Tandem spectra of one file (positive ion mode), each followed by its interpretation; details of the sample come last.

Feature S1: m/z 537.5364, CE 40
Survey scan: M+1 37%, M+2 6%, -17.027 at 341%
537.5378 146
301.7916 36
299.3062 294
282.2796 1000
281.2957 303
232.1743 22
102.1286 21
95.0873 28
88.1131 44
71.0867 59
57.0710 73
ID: Composition C34H69N2O2+; not identified further. Eluted at 751 s.

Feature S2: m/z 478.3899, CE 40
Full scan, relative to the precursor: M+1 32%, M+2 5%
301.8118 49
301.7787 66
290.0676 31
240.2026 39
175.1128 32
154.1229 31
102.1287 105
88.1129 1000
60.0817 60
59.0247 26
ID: Tentative composition C29H52NO4+. Eluted at 752 s.
Assigned peaks: 60.0817: C3H10N+ | 88.1129: C5H14N+ | 102.1287: C6H16N+

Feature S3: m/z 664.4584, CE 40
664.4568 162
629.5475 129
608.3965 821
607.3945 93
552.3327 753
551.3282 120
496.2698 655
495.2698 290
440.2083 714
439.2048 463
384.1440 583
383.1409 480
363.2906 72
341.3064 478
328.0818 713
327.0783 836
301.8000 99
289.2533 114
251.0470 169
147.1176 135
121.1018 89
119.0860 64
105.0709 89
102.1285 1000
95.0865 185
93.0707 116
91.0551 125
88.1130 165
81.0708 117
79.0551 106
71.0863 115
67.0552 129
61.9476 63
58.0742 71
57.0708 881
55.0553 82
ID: Composition C42H64O4P+; not identified further. The selected precursor is its M+1 isotope peak. The spectrum may be mixed. Eluted at 752 s.

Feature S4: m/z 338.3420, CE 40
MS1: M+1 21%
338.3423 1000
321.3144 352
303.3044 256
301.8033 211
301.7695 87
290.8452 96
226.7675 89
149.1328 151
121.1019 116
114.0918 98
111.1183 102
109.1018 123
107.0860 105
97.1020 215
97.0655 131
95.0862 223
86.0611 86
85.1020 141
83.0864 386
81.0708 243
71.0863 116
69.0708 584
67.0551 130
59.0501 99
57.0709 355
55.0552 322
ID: Probably FA 22:1 amide, C22H43NO, as [M+H]+. Eluted at 752 s.
Assigned peaks: 55.0552: C4H7+ | 57.0709: C4H9+ | 59.0501: C3H7O+ | 67.0551: C5H7+ | 69.0708: C5H9+ | 71.0863: C5H11+ | 81.0708: C6H9+ | 83.0864: C6H11+ | 85.1020: C6H13+ | 86.0611: C4H8NO+ | 95.0862: C7H11+ | 97.0655: C6H9O+ | 97.1020: C7H13+ | 107.0860: C8H11+ | 109.1018: C8H13+ | 111.1183: C8H15+ | 114.0918: C6H12NO+ | 121.1019: C9H13+ | 149.1328: C11H17+ | 338.3423: C22H44NO+ precursor

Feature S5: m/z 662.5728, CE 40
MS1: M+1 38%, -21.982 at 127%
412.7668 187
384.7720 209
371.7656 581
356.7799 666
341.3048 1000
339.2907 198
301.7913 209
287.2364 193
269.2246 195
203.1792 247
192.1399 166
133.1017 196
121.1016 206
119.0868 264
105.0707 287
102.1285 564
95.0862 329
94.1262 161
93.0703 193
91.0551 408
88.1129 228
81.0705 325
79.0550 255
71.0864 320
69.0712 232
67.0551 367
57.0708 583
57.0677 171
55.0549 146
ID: Composition C41H76NO5+; not identified further. Class: Glycerolipids. Eluted at 753 s.
Assigned peaks: 55.0549: C4H7+ | 57.0708: C4H9+ | 67.0551: C5H7+ | 69.0712: C5H9+ | 71.0864: C5H11+ | 79.0550: C6H7+ | 81.0705: C6H9+ | 91.0551: C7H7+ | 93.0703: C7H9+ | 95.0862: C7H11+ | 105.0707: C8H9+ | 119.0868: C9H11+ | 121.1016: C9H13+ | 133.1017: C10H13+ | 192.1399: C12H18NO+ | 339.2907: C21H39O3+

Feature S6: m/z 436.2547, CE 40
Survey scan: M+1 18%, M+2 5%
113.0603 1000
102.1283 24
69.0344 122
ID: Tentatively C=C(C)C(=O)OCCOCCOCCOCCOCCOCCOC(=O)C(=C)C (C20H34O9, [M+NH4]+). Class: Carboxylic acids and derivatives. Eluted at 753 s.
Assigned peaks: 69.0344: C4H5O+ | 113.0603: C6H9O2+
Structure candidates for C20H34O9 [M+NH4]+, most likely first: C=C(C)C(=O)OCCOCCOCCOCCOCCOCCOC(=O)C(=C)C, p=0.68 | other, p=0.32

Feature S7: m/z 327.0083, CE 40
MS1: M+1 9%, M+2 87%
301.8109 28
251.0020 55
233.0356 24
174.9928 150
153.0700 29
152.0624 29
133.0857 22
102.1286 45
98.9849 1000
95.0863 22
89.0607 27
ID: Tentative composition C9H19Cl3O4P+. Class: Organic phosphoric acids and derivatives. Eluted at 754 s.
Structure candidates for C9H18Cl3O4P [M+H]+, most likely first: Tris(1-chloro-2-propyl)phosphate, CC(CCl)OP(=O)(OC(C)CCl)OC(C)CCl, p=0.30 | Tris(2-chloropropyl) phosphate, CC(Cl)COP(=O)(OCC(C)Cl)OCC(C)Cl, p=0.04 | other, p=0.66

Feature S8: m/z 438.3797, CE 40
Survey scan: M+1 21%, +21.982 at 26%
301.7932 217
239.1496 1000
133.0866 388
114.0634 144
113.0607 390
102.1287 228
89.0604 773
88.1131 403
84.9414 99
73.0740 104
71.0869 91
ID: Composition C23H52NO6+; not identified further. A better scan would help confirm this. Eluted at 756 s.
Assigned peaks: 71.0869: C5H11+ | 113.0607: C6H9O2+ | 239.1496: C10H23O6+

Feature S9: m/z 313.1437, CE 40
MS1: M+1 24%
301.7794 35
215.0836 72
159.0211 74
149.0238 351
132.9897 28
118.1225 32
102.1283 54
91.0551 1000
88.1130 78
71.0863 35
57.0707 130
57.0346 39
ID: [M+H]+ of C19H20O4; probably Benzyl butyl phthalate, CCCCOC(=O)c1ccccc1C(=O)OCc1ccccc1 or a near isomer. Class: Benzene and substituted derivatives. Eluted at 756 s.
Assigned peaks: 57.0707: C4H9+ | 91.0551: C7H7+ | 149.0238: C8H5O3+
Structure candidates for C19H20O4 [M+H]+, most likely first: Benzyl butyl phthalate, CCCCOC(=O)c1ccccc1C(=O)OCc1ccccc1, p=0.81 | other, p=0.19

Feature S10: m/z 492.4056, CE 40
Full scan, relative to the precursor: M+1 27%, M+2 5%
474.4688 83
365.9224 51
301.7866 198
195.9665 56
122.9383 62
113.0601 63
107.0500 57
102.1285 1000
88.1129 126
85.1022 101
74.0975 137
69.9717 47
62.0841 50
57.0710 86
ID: Tentative composition C30H54NO4+. Eluted at 758 s.
Assigned peaks: 57.0710: C4H9+ | 85.1022: C6H13+ | 107.0500: C7H7O+ | 113.0601: C6H9O2+

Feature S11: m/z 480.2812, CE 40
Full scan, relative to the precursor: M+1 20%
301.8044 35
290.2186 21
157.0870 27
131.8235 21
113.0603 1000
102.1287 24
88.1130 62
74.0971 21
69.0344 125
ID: Tentatively C=C(C)C(=O)OCCOCCOCCOCCOCCOCCOCCOC(=O)C(=C)C (C22H38O10, [M+NH4]+). Class: Carboxylic acids and derivatives. Eluted at 758 s.
Assigned peaks: 69.0344: C4H5O+ | 113.0603: C6H9O2+
Structure candidates for C22H38O10 [M+NH4]+, most likely first: C=C(C)C(=O)OCCOCCOCCOCCOCCOCCOCCOC(=O)C(=C)C, p=0.55 | other, p=0.45

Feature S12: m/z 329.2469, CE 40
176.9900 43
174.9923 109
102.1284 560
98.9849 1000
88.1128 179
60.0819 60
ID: Fragments with one fitting formula: 102.1284 C6H16N+, 88.1128 C5H14N+. Formula: undetermined. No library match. The spectrum may be mixed. Eluted at 760 s.

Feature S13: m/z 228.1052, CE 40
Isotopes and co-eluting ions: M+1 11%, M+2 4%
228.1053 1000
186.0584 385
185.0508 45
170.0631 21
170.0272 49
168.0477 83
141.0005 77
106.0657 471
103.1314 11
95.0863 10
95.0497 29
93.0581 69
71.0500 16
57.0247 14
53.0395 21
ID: Likely metal adduct ion. Eluted at 761 s.

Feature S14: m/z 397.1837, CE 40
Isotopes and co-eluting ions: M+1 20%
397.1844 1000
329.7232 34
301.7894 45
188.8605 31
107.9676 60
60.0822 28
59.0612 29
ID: Composition C18H30NaO8+; not identified further. This ion alone may not settle the call. Eluted at 763 s.

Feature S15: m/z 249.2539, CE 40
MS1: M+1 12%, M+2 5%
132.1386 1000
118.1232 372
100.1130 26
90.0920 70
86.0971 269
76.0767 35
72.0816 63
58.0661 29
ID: Fragments with one fitting formula: 132.1386 C7H18NO+, 118.1232 C6H16NO+, 90.0920 C4H12NO+. Formula: undetermined. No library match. Eluted at 763 s.

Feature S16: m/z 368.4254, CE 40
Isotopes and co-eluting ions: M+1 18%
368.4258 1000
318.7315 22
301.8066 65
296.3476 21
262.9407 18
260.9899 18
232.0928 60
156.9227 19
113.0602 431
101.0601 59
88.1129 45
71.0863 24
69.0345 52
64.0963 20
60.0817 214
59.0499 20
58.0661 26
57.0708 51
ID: Tentative composition C25H54N+. A better scan would help confirm this. Eluted at 763 s.

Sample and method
Species: Homo sapiens; Rickettsia parkeri
Instrument: Thermo Q Exactive HF hybrid Orbitrap
Treatment: Rickettsia parkeri infection
Strain: A549
Time: 4 days
Material: A549 cells
Data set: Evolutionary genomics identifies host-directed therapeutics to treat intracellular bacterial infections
